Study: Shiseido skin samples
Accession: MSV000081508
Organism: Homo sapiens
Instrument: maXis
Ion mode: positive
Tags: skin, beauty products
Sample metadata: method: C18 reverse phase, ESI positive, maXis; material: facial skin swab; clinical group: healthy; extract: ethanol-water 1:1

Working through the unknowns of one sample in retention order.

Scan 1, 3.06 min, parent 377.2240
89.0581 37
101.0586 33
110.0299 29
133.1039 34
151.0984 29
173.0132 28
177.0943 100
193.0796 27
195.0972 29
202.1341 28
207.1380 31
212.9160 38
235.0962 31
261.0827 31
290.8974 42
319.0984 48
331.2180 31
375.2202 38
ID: Mass differences fit CH2O2 to 331.2180. Small ions: 89.0581 C4H9O2+. Often a marker: 89.0581 (polyethylene glycol unit); isomers are possible.

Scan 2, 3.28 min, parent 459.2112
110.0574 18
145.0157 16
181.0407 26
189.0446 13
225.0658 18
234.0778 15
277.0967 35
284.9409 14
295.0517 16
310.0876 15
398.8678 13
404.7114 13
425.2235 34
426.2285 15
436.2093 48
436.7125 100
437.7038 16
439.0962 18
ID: Mass differences fit H2S to 425.2235.

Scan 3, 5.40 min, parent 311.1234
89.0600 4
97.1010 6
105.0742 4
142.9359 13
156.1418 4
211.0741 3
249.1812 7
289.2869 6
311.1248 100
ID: Small ions: 97.1010 C7H13+, 89.0600 C4H9O2+. Often a marker: 89.0600 (polyethylene glycol unit); isomers are possible.

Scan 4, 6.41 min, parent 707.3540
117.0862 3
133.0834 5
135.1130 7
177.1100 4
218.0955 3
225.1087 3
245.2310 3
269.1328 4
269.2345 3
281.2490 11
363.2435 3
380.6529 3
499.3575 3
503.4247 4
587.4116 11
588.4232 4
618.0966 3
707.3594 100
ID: No confident match or formula.

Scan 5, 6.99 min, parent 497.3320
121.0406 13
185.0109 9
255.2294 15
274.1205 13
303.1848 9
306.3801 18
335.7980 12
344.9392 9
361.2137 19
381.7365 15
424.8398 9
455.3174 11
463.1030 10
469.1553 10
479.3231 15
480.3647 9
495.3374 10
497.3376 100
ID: Mass differences fit H2O to 479.3231, C2H2O to 455.3174.
